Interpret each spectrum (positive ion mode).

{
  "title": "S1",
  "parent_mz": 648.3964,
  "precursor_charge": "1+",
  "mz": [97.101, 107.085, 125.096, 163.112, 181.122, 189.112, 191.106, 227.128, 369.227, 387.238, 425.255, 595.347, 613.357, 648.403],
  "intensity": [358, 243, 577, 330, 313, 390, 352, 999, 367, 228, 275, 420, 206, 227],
  "assignment": ["C7H13+", "C8H11+", "C8H13O+", "C11H15O+", "C11H17O2+", "C9H17O4+", "C12H15O2+", "C12H19O4+", "C20H33O6+", "C20H35O7+", "C23H37O7+", "C32H51O10+ (loss of 2 H2O + NH3)", "C32H53O11+ (loss of H2O + NH3)", "C32H58NO12+ (precursor)"]
}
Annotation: C32H58NO12+; most likely C32H54O12 as [M+NH4]+. No structure assigned. It comes off at 5.2 min.

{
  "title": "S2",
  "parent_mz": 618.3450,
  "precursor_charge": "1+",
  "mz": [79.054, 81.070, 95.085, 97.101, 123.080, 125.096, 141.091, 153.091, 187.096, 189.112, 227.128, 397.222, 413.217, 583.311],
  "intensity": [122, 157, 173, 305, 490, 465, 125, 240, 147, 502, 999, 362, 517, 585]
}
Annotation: Fragments with one fitting formula: 141.091 C8H13O2+, 125.096 C8H13O+, 123.080 C8H11O+, 97.101 C7H13+, 95.085 C7H11+, 81.070 C6H9+, 79.054 C6H7+. It comes off at 5.1 min.

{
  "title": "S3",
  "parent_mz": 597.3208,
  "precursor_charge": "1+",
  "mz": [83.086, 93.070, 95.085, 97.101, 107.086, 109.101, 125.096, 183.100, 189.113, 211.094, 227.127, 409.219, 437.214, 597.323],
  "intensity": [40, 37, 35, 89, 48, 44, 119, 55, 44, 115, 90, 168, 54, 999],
  "assignment": ["C6H11+", "C7H9+", "C7H11+", "C7H13+", "C8H11+", "C8H13+", "C8H13O+", "C8H16NaO3+", "C9H17O4+", "C9H16NaO4+", "C12H19O4+", "C20H34NaO7+ (loss of C9H16O4)", "C21H34NaO8+ (loss of C8H16O3)", "C29H50NaO11+ (precursor)"]
}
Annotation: Best ion formula, uncertain: C29H50NaO11+. It comes off at 5.1 min.

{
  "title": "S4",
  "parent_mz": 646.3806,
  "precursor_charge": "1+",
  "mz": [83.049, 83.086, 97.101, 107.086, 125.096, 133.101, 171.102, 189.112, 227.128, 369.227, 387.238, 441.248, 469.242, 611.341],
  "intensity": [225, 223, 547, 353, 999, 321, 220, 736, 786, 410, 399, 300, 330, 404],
  "assignment": ["C5H7O+", "C6H11+", "C7H13+", "C8H11+", "C8H13O+", "C10H13+", "C9H15O3+", "C9H17O4+", "C12H19O4+", "C20H33O6+", "C20H35O7+", "C23H37O8+", "C24H37O9+ (loss of C8H19NO3)", "C32H51O11+ (loss of H2O + NH3)"]
}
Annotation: Best ion formula, uncertain: C32H56NO12+. Another ion of the same compound would help confirm this. It comes off at 5.3 min.

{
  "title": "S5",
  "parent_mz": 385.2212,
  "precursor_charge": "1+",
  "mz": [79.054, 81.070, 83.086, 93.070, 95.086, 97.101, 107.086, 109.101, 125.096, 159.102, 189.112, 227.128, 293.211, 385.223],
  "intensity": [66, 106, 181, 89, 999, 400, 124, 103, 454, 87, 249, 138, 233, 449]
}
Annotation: Formula candidates: C20H33O7+ (score 0.68, explains 97%). If C20H33O7+: peaks explained: 293.211 C18H29O3+, 227.128 C12H19O4+, 189.112 C9H17O4+, 159.102 C8H15O3+, 125.096 C8H13O+, 109.101 C8H13+, 107.086 C8H11+, 97.101 C7H13+, 95.086 C7H11+, 93.070 C7H9+, 83.086 C6H11+, 81.070 C6H9+, 79.054 C6H7+. It comes off at 5.3 min.

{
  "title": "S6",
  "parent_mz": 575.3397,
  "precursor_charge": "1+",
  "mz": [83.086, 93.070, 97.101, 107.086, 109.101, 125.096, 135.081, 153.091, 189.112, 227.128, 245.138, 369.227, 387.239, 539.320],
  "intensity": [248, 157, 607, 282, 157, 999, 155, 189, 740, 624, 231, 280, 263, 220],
  "assignment": ["C6H11+", "C7H9+", "C7H13+", "C8H11+", "C8H13+", "C8H13O+", "C9H11O+", "C9H13O2+", "C9H17O4+", "C12H19O4+", "C12H21O5+", "C20H33O6+", "", "C29H47O9+ (loss of 2 H2O)"]
}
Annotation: Best ion formula, uncertain: C29H51O11+. It comes off at 5.2 min.

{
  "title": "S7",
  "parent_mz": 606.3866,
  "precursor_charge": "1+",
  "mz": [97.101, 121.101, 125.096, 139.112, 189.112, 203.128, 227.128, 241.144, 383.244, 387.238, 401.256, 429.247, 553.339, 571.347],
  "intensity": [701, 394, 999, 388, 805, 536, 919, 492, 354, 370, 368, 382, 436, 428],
  "assignment": ["C7H13+", "C9H13+", "C8H13O+", "C9H15O+", "C9H17O4+", "C10H19O4+", "C12H19O4+", "C13H21O4+", "C21H35O6+", "C20H35O7+", "", "C22H37O8+ (loss of C8H19NO3)", "C30H49O9+ (loss of 2 H2O + NH3)", "C30H51O10+ (loss of H2O + NH3)"]
}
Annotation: Best ion formula, uncertain: C30H56NO11+. It comes off at 5.3 min.

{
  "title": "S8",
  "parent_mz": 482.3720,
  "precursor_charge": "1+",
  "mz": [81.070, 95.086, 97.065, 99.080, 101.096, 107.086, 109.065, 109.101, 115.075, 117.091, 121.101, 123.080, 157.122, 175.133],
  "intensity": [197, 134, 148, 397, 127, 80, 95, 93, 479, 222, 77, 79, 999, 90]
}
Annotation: Fragments with one fitting formula: 157.122 C9H17O2+, 123.080 C8H11O+, 121.101 C9H13+, 117.091 C6H13O2+, 115.075 C6H11O2+, 109.101 C8H13+, 109.065 C7H9O+, 107.086 C8H11+, 101.096 C6H13O+, 99.080 C6H11O+, 97.065 C6H9O+, 95.086 C7H11+, 81.070 C6H9+. Formula candidates: C28H49N3NaO2+ (score 0.13, explains 100%). It comes off at 5.3 min.

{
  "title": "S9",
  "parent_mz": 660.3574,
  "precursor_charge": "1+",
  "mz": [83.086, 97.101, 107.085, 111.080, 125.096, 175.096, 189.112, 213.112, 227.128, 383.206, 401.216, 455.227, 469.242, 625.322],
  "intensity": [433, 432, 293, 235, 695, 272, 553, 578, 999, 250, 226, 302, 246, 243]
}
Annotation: Precursor loses H2O + NH3 to 625.322. Fragments with one fitting formula: 125.096 C8H13O+, 111.080 C7H11O+, 107.085 C8H11+, 97.101 C7H13+, 83.086 C6H11+. Formula candidates: C32H54NO13+ (score 0.25, explains 96%). It comes off at 5.2 min.

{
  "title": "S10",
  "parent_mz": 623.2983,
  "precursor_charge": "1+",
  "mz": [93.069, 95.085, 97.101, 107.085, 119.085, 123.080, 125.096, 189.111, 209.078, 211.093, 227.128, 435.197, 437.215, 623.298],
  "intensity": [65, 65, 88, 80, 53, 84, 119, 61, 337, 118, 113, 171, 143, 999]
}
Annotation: Fragments with one fitting formula: 125.096 C8H13O+, 107.085 C8H11+, 97.101 C7H13+, 95.085 C7H11+, 93.069 C7H9+. It comes off at 5.1 min.

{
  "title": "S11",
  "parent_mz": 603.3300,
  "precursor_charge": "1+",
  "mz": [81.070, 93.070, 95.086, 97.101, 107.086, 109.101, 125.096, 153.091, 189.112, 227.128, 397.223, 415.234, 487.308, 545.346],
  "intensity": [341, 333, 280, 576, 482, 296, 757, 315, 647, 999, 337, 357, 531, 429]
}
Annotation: Fragments with one fitting formula: 125.096 C8H13O+, 109.101 C8H13+, 107.086 C8H11+, 97.101 C7H13+, 95.086 C7H11+, 93.070 C7H9+, 81.070 C6H9+. It comes off at 5.2 min.

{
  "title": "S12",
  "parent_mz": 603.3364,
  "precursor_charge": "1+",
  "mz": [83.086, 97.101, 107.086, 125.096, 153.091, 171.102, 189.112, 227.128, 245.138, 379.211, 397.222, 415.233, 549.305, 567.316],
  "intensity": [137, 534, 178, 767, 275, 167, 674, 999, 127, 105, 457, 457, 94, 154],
  "assignment": ["C6H11+", "C7H13+", "C8H11+", "C8H13O+", "C9H13O2+", "C9H15O3+", "C9H17O4+", "C12H19O4+", "C12H21O5+", "C21H31O6+", "C21H33O7+", "C21H35O8+ (loss of C9H16O4)", "C30H45O9+ (loss of 3 H2O)", "C30H47O10+ (loss of 2 H2O)"]
}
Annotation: Best ion formula, uncertain: C30H51O12+. It comes off at 5.2 min.

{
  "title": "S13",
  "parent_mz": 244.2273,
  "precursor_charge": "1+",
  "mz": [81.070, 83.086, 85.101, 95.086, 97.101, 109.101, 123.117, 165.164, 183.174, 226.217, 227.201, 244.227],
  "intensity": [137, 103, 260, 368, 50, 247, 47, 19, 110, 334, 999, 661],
  "assignment": ["C6H9+ (loss of C8H21NO2)", "C6H11+ (loss of C8H19NO2)", "C6H13+ (loss of C8H17NO2)", "C7H11+ (loss of C7H19NO2)", "C7H13+ (loss of C7H17NO2)", "C8H13+ (loss of C6H17NO2)", "C9H15+ (loss of C5H15NO2)", "", "C12H23O+ (loss of C2H7NO)", "C14H28NO+ (loss of H2O)", "C14H27O2+ (loss of NH3)", "C14H30NO2+ (precursor)"]
}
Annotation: Tentatively N-lauroylethanolamine, CCCCCCCCCCCC(=O)NCCO or a related isomer (C14H29NO2, [M+H]+). Class: Organonitrogen compounds. It comes off at 5.3 min.
Possible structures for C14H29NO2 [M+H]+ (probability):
N-lauroylethanolamine, CCCCCCCCCCCC(=O)NCCO 52%
N-(3-hydroxypropyl)undecanamide, CCCCCCCCCCC(=O)NCCCO 11%
2-aminoethyl dodecanoate, CCCCCCCCCCCC(=O)OCCN 5%
not listed 32%

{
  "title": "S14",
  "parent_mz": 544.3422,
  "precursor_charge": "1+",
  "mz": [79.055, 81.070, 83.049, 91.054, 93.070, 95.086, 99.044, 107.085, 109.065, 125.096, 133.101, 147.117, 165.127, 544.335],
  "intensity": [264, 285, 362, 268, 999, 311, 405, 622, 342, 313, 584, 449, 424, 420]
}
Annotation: Formula candidates: C35H46NO4+ (score 0.73, explains 100%). If C35H46NO4+: main product ions: 165.127 C11H17O+, 147.117 C11H15+, 133.101 C10H13+, 125.096 C8H13O+, 109.065 C7H9O+, 107.085 C8H11+, 99.044 C5H7O2+, 95.086 C7H11+, 93.070 C7H9+, 91.054 C7H7+, 83.049 C5H7O+, 81.070 C6H9+, 79.055 C6H7+. It comes off at 5.3 min.

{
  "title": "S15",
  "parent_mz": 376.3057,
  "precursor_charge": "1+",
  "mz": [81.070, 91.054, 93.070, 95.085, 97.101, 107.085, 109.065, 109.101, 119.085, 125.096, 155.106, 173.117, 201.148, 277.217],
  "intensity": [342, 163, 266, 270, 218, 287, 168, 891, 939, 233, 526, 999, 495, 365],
  "assignment": ["C6H9+", "C7H7+", "C7H9+", "C7H11+", "C7H13+", "C8H11+", "C7H9O+", "C8H13+", "C9H11+", "C8H13O+", "C9H15O2+", "C9H17O3+", "C11H21O3+ (loss of C9H21NO2)", "C18H29O2+ (loss of C2H13NO3)"]
}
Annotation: C20H42NO5+; most likely C20H38O5 as [M+NH4]+. No structure assigned. It comes off at 5.1 min.

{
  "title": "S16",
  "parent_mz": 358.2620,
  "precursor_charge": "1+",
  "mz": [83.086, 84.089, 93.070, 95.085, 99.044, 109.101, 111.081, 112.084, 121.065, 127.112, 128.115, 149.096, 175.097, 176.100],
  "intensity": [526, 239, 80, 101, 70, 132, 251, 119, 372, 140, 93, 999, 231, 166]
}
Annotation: Fragments with one fitting formula: 149.096 C10H13O+, 127.112 C8H15O+, 121.065 C8H9O+, 111.081 C7H11O+, 109.101 C8H13+, 99.044 C5H7O2+, 95.085 C7H11+, 93.070 C7H9+, 83.086 C6H11+. It comes off at 5.3 min.

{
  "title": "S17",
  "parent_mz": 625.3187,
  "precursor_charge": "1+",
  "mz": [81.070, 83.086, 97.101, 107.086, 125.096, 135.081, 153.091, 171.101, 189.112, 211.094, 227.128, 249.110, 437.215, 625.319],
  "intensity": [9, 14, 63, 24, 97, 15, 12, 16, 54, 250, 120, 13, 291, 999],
  "assignment": ["", "C6H11+", "C7H13+", "C8H11+", "C8H13O+", "C9H11O+", "C9H13O2+", "C9H15O3+", "C9H17O4+", "C9H16NaO4+", "C12H19O4+", "C12H18NaO4+", "C21H34NaO8+ (loss of C9H16O4)", "C30H50NaO12+ (precursor)"]
}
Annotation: Best ion formula, uncertain: C30H50NaO12+. It comes off at 5.2 min.

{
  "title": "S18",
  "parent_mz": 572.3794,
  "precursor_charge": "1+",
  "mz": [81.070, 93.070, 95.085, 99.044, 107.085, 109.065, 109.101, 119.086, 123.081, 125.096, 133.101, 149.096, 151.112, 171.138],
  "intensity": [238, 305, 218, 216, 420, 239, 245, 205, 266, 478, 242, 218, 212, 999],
  "assignment": ["C6H9+", "C7H9+", "C7H11+", "C5H7O2+", "C8H11+", "C7H9O+", "C8H13+", "C9H11+", "C8H11O+", "C8H13O+", "C10H13+", "C10H13O+", "C10H15O+", "C10H19O2+"]
}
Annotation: C30H54NO9+; most likely C30H50O9 as [M+NH4]+. No structure assigned. It comes off at 5.3 min.

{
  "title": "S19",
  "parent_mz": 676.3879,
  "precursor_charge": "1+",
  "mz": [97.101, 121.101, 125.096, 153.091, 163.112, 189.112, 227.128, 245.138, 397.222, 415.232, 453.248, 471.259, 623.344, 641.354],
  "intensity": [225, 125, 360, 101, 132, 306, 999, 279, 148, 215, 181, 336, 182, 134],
  "assignment": ["C7H13+", "C9H13+", "C8H13O+", "C9H13O2+", "C11H15O+", "C9H17O4+", "C12H19O4+", "C12H21O5+", "C21H33O7+", "C21H35O8+", "C24H37O8+", "C24H39O9+", "C33H51O11+ (loss of 2 H2O + NH3)", "C33H53O12+ (loss of H2O + NH3)"]
}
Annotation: Best ion formula, uncertain: C33H58NO13+. Another ion of the same compound would help confirm this. It comes off at 5.2 min.

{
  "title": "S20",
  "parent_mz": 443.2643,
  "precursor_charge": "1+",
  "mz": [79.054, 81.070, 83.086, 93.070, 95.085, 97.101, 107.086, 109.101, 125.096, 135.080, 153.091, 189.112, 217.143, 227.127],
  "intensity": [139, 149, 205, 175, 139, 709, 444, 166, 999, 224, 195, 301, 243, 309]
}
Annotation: Formula candidates: C23H39O8+ (score 0.83, explains 100%). If C23H39O8+: fragments: 227.127 C12H19O4+, 217.143 C11H21O4+, 189.112 C9H17O4+, 153.091 C9H13O2+, 135.080 C9H11O+, 125.096 C8H13O+, 109.101 C8H13+, 107.086 C8H11+, 97.101 C7H13+, 95.085 C7H11+, 93.070 C7H9+, 83.086 C6H11+, 81.070 C6H9+, 79.054 C6H7+. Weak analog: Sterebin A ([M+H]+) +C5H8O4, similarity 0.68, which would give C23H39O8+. It comes off at 5.2 min.

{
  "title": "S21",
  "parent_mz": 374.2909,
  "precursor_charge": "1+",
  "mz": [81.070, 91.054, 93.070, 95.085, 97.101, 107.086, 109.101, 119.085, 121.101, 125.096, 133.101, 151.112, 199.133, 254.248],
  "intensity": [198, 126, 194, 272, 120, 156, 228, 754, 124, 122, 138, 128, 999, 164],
  "assignment": ["C6H9+", "C7H7+", "C7H9+", "C7H11+", "C7H13+", "C8H11+", "C8H13+", "C9H11+", "C9H13+", "C8H13O+", "C10H13+", "C10H15O+", "C11H19O3+ (loss of C9H21NO2)", "C16H32NO+ (loss of C4H8O4)"]
}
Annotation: Best ion formula, uncertain: C20H40NO5+. It comes off at 5.3 min.

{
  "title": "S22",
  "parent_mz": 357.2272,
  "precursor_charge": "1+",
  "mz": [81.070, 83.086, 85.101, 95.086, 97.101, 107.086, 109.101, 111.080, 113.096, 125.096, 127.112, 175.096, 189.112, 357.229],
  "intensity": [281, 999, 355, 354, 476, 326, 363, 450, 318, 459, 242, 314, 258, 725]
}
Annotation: Formula candidates: C19H33O6+ (score 0.90, explains 100%). If right, neutral C19H32O6, [M+H]+. If C19H33O6+: assigned ions: 189.112 C9H17O4+, 175.096 C8H15O4+, 127.112 C8H15O+, 125.096 C8H13O+, 113.096 C7H13O+, 111.080 C7H11O+, 109.101 C8H13+, 107.086 C8H11+, 97.101 C7H13+, 95.086 C7H11+, 85.101 C6H13+, 83.086 C6H11+, 81.070 C6H9+. It comes off at 5.2 min.

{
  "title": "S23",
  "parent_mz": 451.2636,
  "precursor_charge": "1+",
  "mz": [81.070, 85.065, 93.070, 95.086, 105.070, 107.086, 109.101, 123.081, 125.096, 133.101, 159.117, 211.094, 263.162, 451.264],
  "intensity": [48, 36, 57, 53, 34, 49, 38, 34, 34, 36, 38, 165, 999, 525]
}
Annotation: Fragments with one fitting formula: 95.086 C7H11+, 93.070 C7H9+. It comes off at 5.3 min.

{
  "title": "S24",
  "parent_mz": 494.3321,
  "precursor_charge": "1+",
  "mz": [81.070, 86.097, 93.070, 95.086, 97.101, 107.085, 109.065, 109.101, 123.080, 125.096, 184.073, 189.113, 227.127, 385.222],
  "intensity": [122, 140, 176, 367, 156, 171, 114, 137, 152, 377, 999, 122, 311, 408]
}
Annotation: Fragments with one fitting formula: 125.096 C8H13O+, 123.080 C8H11O+, 109.101 C8H13+, 109.065 C7H9O+, 107.085 C8H11+, 97.101 C7H13+, 95.086 C7H11+, 93.070 C7H9+, 86.097 C5H12N+, 81.070 C6H9+. It comes off at 5.3 min.

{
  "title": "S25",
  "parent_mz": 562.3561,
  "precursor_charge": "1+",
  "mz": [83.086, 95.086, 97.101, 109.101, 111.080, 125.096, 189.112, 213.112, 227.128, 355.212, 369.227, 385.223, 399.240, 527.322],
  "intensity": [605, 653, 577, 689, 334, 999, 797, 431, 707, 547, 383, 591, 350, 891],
  "assignment": ["C6H11+", "C7H11+", "C7H13+", "C8H13+", "C7H11O+", "C8H13O+", "C9H17O4+", "C11H17O4+", "C12H19O4+", "C19H31O6+", "C20H33O6+ (loss of C8H19NO4)", "C20H33O7+ (loss of C8H19NO3)", "", "C28H47O9+ (loss of H2O + NH3)"]
}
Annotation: Best ion formula, uncertain: C28H52NO10+. It comes off at 5.3 min.

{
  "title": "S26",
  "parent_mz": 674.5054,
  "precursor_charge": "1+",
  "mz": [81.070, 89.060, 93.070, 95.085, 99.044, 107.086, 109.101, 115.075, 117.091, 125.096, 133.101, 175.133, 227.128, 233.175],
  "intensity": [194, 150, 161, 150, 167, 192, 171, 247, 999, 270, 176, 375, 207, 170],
  "assignment": ["C6H9+", "C4H9O2+", "C7H9+", "C7H11+", "C5H7O2+", "C8H11+", "C8H13+", "C6H11O2+", "C6H13O2+", "C8H13O+", "C10H13+", "C9H19O3+", "C12H19O4+", "C12H25O4+"]
}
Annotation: [M+NH4]+ of C33H68O12; best candidate, uncertain: PPG (11), CC(O)COC(C)COC(C)COC(C)COC(C)COC(C)COC(C)COC(C)COC(C)COC(C)COC(C)CO. Class: Organooxygen compounds. This scan alone may not settle the call. It comes off at 5.3 min.
Possible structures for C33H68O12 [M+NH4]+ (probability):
PPG (11), CC(O)COC(C)COC(C)COC(C)COC(C)COC(C)COC(C)COC(C)COC(C)COC(C)COC(C)CO 65%
not listed 35%

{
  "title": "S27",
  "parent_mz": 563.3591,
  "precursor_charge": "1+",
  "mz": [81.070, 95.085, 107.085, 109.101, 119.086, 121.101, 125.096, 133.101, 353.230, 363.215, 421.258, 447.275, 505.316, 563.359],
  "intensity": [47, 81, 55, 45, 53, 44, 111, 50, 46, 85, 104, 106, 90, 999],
  "assignment": ["C6H9+", "C7H11+", "C8H11+", "C8H13+", "C9H11+", "C9H13+", "C8H13O+", "C10H13+", "", "C21H31O5+", "C24H37O6+ (loss of C8H14O2)", "C26H39O6+ (loss of C6H12O2)", "C29H45O7+ (loss of C3H6O)", "C32H51O8+ (precursor)"]
}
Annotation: Best ion formula, uncertain: C32H51O8+. This scan alone may not settle the call. It comes off at 5.2 min.

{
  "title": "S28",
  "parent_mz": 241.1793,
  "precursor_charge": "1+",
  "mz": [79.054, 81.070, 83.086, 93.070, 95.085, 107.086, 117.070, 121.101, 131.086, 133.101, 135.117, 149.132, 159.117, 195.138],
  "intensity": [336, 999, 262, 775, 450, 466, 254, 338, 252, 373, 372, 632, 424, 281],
  "assignment": ["C6H7+ (loss of C8H18O3)", "C6H9+ (loss of C8H16O3)", "C6H11+ (loss of C8H14O3)", "C7H9+ (loss of C7H16O3)", "C7H11+ (loss of C7H14O3)", "C8H11+ (loss of C6H14O3)", "C9H9+ (loss of C5H16O3)", "C9H13+ (loss of C5H12O3)", "C10H11+ (loss of C4H14O3)", "", "C10H15+ (loss of C4H10O3)", "C11H17+ (loss of C3H8O3)", "C12H15+ (loss of C2H10O3)", "C12H19O2+ (loss of C2H6O)"]
}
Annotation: A weak lead: FA 12:2;O ethyl ester, C14H24O3, [M+H]+. It comes off at 5.1 min.

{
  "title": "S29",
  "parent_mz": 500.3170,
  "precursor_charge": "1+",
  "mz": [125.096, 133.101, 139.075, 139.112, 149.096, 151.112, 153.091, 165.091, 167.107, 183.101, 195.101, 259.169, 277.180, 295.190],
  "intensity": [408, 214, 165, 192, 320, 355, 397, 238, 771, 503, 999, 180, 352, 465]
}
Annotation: Fragments with one fitting formula: 151.112 C10H15O+, 149.096 C10H13O+, 139.112 C9H15O+, 133.101 C10H13+, 125.096 C8H13O+. It comes off at 5.1 min.

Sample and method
Source given for the study: Homo sapiens
Acquired on: Q Exactive
Study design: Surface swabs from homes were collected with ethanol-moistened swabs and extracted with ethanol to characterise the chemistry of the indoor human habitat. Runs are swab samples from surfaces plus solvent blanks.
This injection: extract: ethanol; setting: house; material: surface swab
Title: Homechem LCMS data
Keywords: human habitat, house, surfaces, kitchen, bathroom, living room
